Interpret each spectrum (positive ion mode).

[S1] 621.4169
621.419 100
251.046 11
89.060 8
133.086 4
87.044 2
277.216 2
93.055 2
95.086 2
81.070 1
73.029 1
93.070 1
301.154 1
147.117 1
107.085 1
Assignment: Best ion formula, uncertain: C30H62NaO11+. This scan alone may not settle the call. Estimated probability 0.66. Observed at 5.2 min.
Fragment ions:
73.029 C3H5O2+
81.070 C6H9+
87.044 C4H7O2+
89.060 C4H9O2+
93.055 C3H9O3+
93.070 C7H9+
95.086 C7H11+
107.085 C8H11+
147.117 C11H15+
277.216 C18H29O2+
621.419 C30H62NaO11+ precursor

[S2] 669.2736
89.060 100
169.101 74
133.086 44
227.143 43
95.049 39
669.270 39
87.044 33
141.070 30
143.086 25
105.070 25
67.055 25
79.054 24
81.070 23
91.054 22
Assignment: Best ion formula, uncertain: C30H46NaO15+. Another ion of the same compound would help confirm this. Estimated probability 0.66. Observed at 5.0 min.
Fragment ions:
67.055 C5H7+
79.054 C6H7+
81.070 C6H9+
87.044 C4H7O2+
89.060 C4H9O2+
91.054 C7H7+
95.049 C6H7O+
105.070 C8H9+
141.070 C11H9+
143.086 C11H11+
169.101 C13H13+
227.143 C16H19O+
669.270 C30H46NaO15+ precursor

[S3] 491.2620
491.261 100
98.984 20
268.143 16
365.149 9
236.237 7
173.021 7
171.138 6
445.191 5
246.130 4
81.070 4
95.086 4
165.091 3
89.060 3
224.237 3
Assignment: By mass alone: 171.138 C10H19O2+, 95.086 C7H11+, 89.060 C4H9O2+, 81.070 C6H9+. Observed at 5.2 min.

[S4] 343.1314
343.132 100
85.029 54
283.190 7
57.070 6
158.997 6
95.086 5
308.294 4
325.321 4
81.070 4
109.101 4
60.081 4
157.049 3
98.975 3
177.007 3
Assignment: By mass alone: 109.101 C8H13+, 95.086 C7H11+, 85.029 C4H5O2+, 81.070 C6H9+, 60.081 C3H10N+, 57.070 C4H9+. Observed at 5.3 min.

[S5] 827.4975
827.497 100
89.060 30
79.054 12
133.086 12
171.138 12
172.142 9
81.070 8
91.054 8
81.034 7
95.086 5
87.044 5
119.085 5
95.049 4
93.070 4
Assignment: [M+Na]+ of C38H76O17; best candidate, uncertain: CCCCCCCC(=O)OCCOCCOCCOCCOCCOCCOCCOCCOCCOCCOCCOCCOCCOCCOCCO. Another ion of the same compound would help confirm this. Estimated probability 0.68. Observed at 5.3 min.
Fragment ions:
79.054 C6H7+
81.034 C5H5O+
81.070 C6H9+
87.044 C4H7O2+
89.060 C4H9O2+
91.054 C7H7+
93.070 C7H9+
95.049 C6H7O+
95.086 C7H11+
119.085 C9H11+
171.138 C10H19O2+
827.497 C38H76NaO17+ precursor

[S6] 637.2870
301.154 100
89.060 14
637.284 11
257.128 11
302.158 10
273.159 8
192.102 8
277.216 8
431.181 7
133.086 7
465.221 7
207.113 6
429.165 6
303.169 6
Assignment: By mass alone: 89.060 C4H9O2+. Observed at 5.0 min.

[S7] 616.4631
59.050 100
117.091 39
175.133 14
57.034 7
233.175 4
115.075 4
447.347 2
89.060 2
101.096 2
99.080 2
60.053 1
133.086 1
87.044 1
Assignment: Likely PPG (10), CC(O)COC(C)COC(C)COC(C)COC(C)COC(C)COC(C)COC(C)COC(C)COC(C)CO (C30H62O11, [M+NH4]+). Likely class: Organooxygen compounds. Estimated probability 0.81. Observed at 5.2 min.
Structure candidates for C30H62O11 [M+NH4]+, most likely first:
PPG (10), CC(O)COC(C)COC(C)COC(C)COC(C)COC(C)COC(C)COC(C)COC(C)COC(C)CO, p=0.81
CC(O)COC(C)COC(C)COC(C)COC(C)COCC(C)OCC(C)OCC(C)OCC(C)OCC(C)O, p=0.06
not listed, p=0.13
Fragment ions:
57.034 C3H5O+
59.050 C3H7O+
117.091 C6H13O2+
175.133 C9H19O3+
233.175 C12H25O4+

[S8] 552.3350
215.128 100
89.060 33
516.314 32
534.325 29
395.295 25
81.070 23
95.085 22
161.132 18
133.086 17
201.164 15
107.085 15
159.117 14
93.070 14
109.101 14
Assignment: Best ion formula, uncertain: C30H50NO6S+. This scan alone may not settle the call. Estimated probability 0.80. Observed at 5.1 min.
Fragment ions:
81.070 C6H9+
93.070 C7H9+
95.085 C7H11+
107.085 C8H11+
109.101 C8H13+
159.117 C12H15+
161.132 C12H17+
201.164 C15H21+
215.128 C11H19O4+
395.295 C27H39O2+ (C3H11NO4S lost)
516.314 C30H46NO4S+ (2 H2O lost)
534.325 C30H48NO5S+ (H2O lost)

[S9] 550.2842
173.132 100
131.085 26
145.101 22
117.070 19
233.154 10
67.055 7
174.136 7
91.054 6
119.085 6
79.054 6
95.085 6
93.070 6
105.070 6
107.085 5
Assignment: C25H44NO12+; most likely C25H40O12 as [M+NH4]+. No structure assigned. Estimated probability 0.79. Observed at 5.4 min.
Fragment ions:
67.055 C5H7+
79.054 C6H7+
91.054 C7H7+
93.070 C7H9+
95.085 C7H11+
105.070 C8H9+
107.085 C8H11+
117.070 C9H9+
119.085 C9H11+
131.085 C10H11+
145.101 C11H13+
173.132 C13H17+
233.154 C15H21O2+

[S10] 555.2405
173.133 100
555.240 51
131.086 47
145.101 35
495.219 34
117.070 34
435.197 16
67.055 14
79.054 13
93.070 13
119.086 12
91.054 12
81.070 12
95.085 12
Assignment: C25H40NaO12+; most likely C25H40O12 as [M+Na]+. No structure assigned. Another ion of the same compound would help confirm this. Estimated probability 0.73. Observed at 5.4 min.
Fragment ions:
67.055 C5H7+
79.054 C6H7+
81.070 C6H9+
91.054 C7H7+
93.070 C7H9+
95.085 C7H11+
117.070 C9H9+
119.086 C9H11+
131.086 C10H11+
145.101 C11H13+
173.133 C13H17+
435.197 C21H32NaO8+ (C4H8O4 lost)
495.219 C23H36NaO10+ (C2H4O2 lost)
555.240 C25H40NaO12+ precursor

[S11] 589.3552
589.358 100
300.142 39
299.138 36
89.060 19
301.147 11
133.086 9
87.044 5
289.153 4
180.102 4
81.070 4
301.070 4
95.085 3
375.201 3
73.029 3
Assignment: C28H54NaO11+; most likely C28H54O11 as [M+Na]+. No structure assigned. Another ion of the same compound would help confirm this. Estimated probability 0.89. Observed at 5.1 min.
Fragment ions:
73.029 C3H5O2+
81.070 C6H9+
87.044 C4H7O2+
89.060 C4H9O2+
95.085 C7H11+
589.358 C28H54NaO11+ precursor

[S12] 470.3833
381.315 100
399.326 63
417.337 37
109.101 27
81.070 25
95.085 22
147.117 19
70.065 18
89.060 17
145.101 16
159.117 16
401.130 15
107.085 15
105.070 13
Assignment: Tentatively 5beta-Bufol, CC(CCCC(C)(O)CO)C1CCC2C3C(O)CC4CC(O)CCC4(C)C3CC(O)C12C or a related isomer (C27H48O5, [M+NH4]+). Estimated probability 0.58. Observed at 5.1 min.
Structure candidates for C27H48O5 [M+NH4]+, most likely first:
5beta-Bufol, CC(CCCC(C)(O)CO)C1CCC2C3C(O)CC4CC(O)CCC4(C)C3CC(O)C12C, p=0.43
not listed, p=0.57
Fragment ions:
81.070 C6H9+
95.085 C7H11+
105.070 C8H9+
107.085 C8H11+
109.101 C8H13+
145.101 C11H13+
147.117 C11H15+
159.117 C12H15+
381.315 C27H41O+ (H11NO4 lost)
399.326 C27H43O2+ (H9NO3 lost)
417.337 C27H45O3+ (2 H2O + NH3 lost)

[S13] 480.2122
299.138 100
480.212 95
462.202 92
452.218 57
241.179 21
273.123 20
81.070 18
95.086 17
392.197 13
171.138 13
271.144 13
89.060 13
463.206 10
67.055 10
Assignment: Best ion formula, uncertain: C26H30N3O6+. Estimated probability 0.78. Observed at 5.2 min.
Structure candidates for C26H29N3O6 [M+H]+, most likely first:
C=CC1=C(C)C(=Cc2[nH]c(Cc3[nH]c(C=O)c(C)c3CCC(=O)O)c(CCC(=O)O)c2C)NC1=O, p=0.05
C=CC1=C(C)C(=O)NC1=Cc1[nH]c(Cc2[nH]c(C=O)c(C)c2CCC(=O)O)c(CCC(=O)O)c1C, p=0.05
not listed, p=0.90
Fragment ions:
67.055 C5H7+
81.070 C6H9+
95.086 C7H11+
171.138 C10H19O2+
271.144 C16H19N2O2+
273.123 C15H17N2O3+
299.138 C17H19N2O3+ (C9H11NO3 lost)
392.197 C23H26N3O3+ (C3H4O3 lost)
452.218 C25H30N3O5+ (CO lost)
462.202 C26H28N3O5+ (H2O lost)
480.212 C26H30N3O6+ precursor

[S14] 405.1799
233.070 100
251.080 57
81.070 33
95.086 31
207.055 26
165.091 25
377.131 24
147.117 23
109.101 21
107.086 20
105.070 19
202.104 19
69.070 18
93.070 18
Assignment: By mass alone: 147.117 C11H15+, 109.101 C8H13+, 107.086 C8H11+, 105.070 C8H9+, 95.086 C7H11+, 93.070 C7H9+, 81.070 C6H9+, 69.070 C5H9+. Candidate ion formulas, none certain: C15H35O8P2+, score 0.09. Observed at 5.1 min.

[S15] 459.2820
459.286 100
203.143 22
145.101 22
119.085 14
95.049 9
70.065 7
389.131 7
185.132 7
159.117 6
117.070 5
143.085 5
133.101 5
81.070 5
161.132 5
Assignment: By mass alone: 161.132 C12H17+, 159.117 C12H15+, 145.101 C11H13+, 143.085 C11H11+, 119.085 C9H11+, 117.070 C9H9+, 95.049 C6H7O+, 81.070 C6H9+, 70.065 C4H8N+. Observed at 5.1 min.

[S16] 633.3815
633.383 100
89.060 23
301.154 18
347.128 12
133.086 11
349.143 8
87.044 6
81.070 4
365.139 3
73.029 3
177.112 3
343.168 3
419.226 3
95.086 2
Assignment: C30H58NaO12+; most likely C30H58O12 as [M+Na]+. No structure assigned. Another ion of the same compound would help confirm this. Estimated probability 0.77. Observed at 5.1 min.
Fragment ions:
73.029 C3H5O2+
81.070 C6H9+
87.044 C4H7O2+
89.060 C4H9O2+
95.086 C7H11+
177.112 C8H17O4+
419.226 C18H36NaO9+
633.383 C30H58NaO12+ precursor

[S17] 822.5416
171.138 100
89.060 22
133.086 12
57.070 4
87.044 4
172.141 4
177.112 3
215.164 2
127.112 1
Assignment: Likely CCCCCCCC(=O)OCCOCCOCCOCCOCCOCCOCCOCCOCCOCCOCCOCCOCCOCCOCCO (C38H76O17, [M+NH4]+). Estimated probability 0.73. Observed at 5.3 min.
Structure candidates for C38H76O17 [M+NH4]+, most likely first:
CCCCCCCC(=O)OCCOCCOCCOCCOCCOCCOCCOCCOCCOCCOCCOCCOCCOCCOCCO, p=0.73
CCCCC(CC)C(=O)OCCOCCOCCOCCOCCOCCOCCOCCOCCOCCOCCOCCOCCOCCOCCO, p=0.04
not listed, p=0.23
Fragment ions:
89.060 C4H9O2+ (*CCOCCO)
171.138 C10H19O2+ (*CCOC(=O)CCCCCCC)

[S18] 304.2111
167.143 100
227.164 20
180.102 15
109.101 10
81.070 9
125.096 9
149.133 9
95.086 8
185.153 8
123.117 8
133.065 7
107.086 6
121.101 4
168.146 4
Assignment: C15H30NO5+; most likely C15H26O5 as [M+NH4]+. No structure assigned. Estimated probability 0.81. Observed at 5.0 min.
Fragment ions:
81.070 C6H9+
95.086 C7H11+
107.086 C8H11+ (C7H19NO5 lost)
109.101 C8H13+ (C7H17NO5 lost)
121.101 C9H13+ (C6H17NO5 lost)
123.117 C9H15+ (C6H15NO5 lost)
125.096 C8H13O+ (C7H17NO4 lost)
133.065 C9H9O+ (C6H21NO4 lost)
149.133 C11H17+ (C4H13NO5 lost)
167.143 C11H19O+ (C4H11NO4 lost)
185.153 C11H21O2+ (C4H9NO3 lost)
227.164 C13H23O3+ (C2H7NO2 lost)

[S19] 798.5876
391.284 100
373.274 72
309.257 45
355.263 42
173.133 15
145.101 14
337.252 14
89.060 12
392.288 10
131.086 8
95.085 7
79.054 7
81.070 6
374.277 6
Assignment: [2M+NH4]+ of C24H38O4; probably 12-Ketolithocholic acid, CC(CCC(=O)O)C1CCC2C3CCC4CC(O)CCC4(C)C3CC(=O)C12C or a near isomer. Likely class: Steroids and steroid derivatives. Another ion of the same compound would help confirm this. Estimated probability 0.75. Observed at 5.4 min.
Fragment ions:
79.054 C6H7+
81.070 C6H9+
95.085 C7H11+
131.086 C10H11+
145.101 C11H13+
173.133 C13H17+
309.257 C23H33+
337.252 C24H33O+
355.263 C24H35O2+
373.274 C24H37O3+
391.284 C24H39O4+

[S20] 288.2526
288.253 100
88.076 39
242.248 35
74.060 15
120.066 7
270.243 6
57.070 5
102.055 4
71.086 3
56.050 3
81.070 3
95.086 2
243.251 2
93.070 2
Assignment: C16H34NO3+; most likely C16H33NO3 as [M+H]+. No structure assigned. Likely class: Carboxylic acids and derivatives. Estimated probability 0.96. Observed at 5.1 min.
Structure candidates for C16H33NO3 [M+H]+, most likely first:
2-[dodecyl(2-hydroxyethyl)amino]acetic acid, CCCCCCCCCCCCN(CCO)CC(=O)O, p=0.25
not listed, p=0.75
Fragment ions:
56.050 C3H6N+
57.070 C4H9+
71.086 C5H11+
74.060 C3H8NO+
81.070 C6H9+
88.076 C4H10NO+
93.070 C7H9+ (C9H25NO3 lost)
95.086 C7H11+ (C9H23NO3 lost)
102.055 C4H8NO2+ (C12H26O lost)
120.066 C4H10NO3+ (C12H24 lost)
242.248 C15H32NO+ (CH2O2 lost)
270.243 C16H32NO2+ (H2O lost)
288.253 C16H34NO3+ precursor

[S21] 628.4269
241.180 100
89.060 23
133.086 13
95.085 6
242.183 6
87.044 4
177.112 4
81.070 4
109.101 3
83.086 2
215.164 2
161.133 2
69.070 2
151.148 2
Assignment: C30H62NO12+; most likely C30H58O12 as [M+NH4]+. No structure assigned. Estimated probability 0.85. Observed at 5.1 min.
Fragment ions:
87.044 C4H7O2+
89.060 C4H9O2+
95.085 C7H11+
177.112 C8H17O4+
241.180 C14H25O3+

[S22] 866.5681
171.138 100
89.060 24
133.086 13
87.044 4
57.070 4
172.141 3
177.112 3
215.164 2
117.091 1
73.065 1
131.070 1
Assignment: Likely CCCCCCCC(=O)OCCOCCOCCOCCOCCOCCOCCOCCOCCOCCOCCOCCOCCOCCOCCOCCO (C40H80O18, [M+NH4]+). Estimated probability 0.73. Observed at 5.4 min.
Structure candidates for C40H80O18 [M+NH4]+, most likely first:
CCCCCCCC(=O)OCCOCCOCCOCCOCCOCCOCCOCCOCCOCCOCCOCCOCCOCCOCCOCCO, p=0.73
not listed, p=0.27
Fragment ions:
57.070 C4H9+ (*CCCC)
87.044 C4H7O2+
89.060 C4H9O2+ (*CCOCCO)
171.138 C10H19O2+ (*CCOC(=O)CCCCCCC)

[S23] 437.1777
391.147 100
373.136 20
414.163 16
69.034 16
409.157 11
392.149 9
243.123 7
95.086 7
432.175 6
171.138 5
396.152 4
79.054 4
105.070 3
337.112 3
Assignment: By mass alone: 95.086 C7H11+, 69.034 C4H5O+. Observed at 5.3 min.

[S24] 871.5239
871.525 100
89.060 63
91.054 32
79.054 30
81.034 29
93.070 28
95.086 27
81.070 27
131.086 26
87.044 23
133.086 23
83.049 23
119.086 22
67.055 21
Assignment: [M+Na]+ of C40H80O18; best candidate, uncertain: CCCCCCCC(=O)OCCOCCOCCOCCOCCOCCOCCOCCOCCOCCOCCOCCOCCOCCOCCOCCO. Another ion of the same compound would help confirm this. Estimated probability 0.68. Observed at 5.4 min.
Fragment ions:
67.055 C5H7+
79.054 C6H7+
81.034 C5H5O+
81.070 C6H9+
83.049 C5H7O+
87.044 C4H7O2+
89.060 C4H9O2+
91.054 C7H7+
93.070 C7H9+
95.086 C7H11+
119.086 C9H11+
131.086 C10H11+
871.525 C40H80NaO18+ precursor

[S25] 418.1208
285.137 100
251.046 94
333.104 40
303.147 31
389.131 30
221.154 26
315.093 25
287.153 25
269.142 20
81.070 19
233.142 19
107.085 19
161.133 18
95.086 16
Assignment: By mass alone: 161.133 C12H17+, 107.085 C8H11+, 95.086 C7H11+, 81.070 C6H9+. Observed at 5.0 min.

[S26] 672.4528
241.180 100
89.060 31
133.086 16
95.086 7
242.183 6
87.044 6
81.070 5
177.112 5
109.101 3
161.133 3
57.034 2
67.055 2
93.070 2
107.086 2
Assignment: C32H66NO13+; most likely C32H62O13 as [M+NH4]+. No structure assigned. Estimated probability 0.86. Observed at 5.1 min.
Fragment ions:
81.070 C6H9+
87.044 C4H7O2+
89.060 C4H9O2+
95.086 C7H11+
177.112 C8H17O4+
241.180 C14H25O3+

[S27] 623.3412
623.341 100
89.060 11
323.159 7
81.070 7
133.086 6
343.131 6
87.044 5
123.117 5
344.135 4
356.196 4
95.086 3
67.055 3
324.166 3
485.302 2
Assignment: By mass alone: 123.117 C9H15+, 95.086 C7H11+, 89.060 C4H9O2+, 87.044 C4H7O2+, 81.070 C6H9+, 67.055 C5H7+. Observed at 5.3 min.

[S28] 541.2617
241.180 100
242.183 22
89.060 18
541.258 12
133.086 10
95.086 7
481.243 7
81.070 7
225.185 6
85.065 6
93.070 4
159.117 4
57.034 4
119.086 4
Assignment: Best ion formula, uncertain: C27H41O11+. This scan alone may not settle the call. Estimated probability 0.63. Observed at 5.0 min.
Fragment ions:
81.070 C6H9+
85.065 C5H9O+
89.060 C4H9O2+
93.070 C7H9+
95.086 C7H11+
159.117 C12H15+
225.185 C14H25O2+
241.180 C14H25O3+
481.243 C25H37O9+ (C2H4O2 lost)
541.258 C27H41O11+ precursor

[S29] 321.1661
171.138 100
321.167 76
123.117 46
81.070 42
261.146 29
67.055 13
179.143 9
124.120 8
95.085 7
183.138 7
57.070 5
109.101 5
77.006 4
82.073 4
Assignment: C16H26NaO5+; most likely C16H26O5 as [M+Na]+. No structure assigned. Estimated probability 0.76. Observed at 5.2 min.
Fragment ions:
57.070 C4H9+
67.055 C5H7+
81.070 C6H9+
95.085 C7H11+
109.101 C8H13+
123.117 C9H15+ (C7H11NaO5 lost)
171.138 C10H19O2+ (C6H7NaO3 lost)
179.143 C12H19O+ (C4H7NaO4 lost)
183.138 C11H19O2+ (C5H7NaO3 lost)
261.146 C14H22NaO3+ (C2H4O2 lost)
321.167 C16H26NaO5+ precursor

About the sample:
Organism or sample type: Homo sapiens
Acquired on: Q Exactive
Study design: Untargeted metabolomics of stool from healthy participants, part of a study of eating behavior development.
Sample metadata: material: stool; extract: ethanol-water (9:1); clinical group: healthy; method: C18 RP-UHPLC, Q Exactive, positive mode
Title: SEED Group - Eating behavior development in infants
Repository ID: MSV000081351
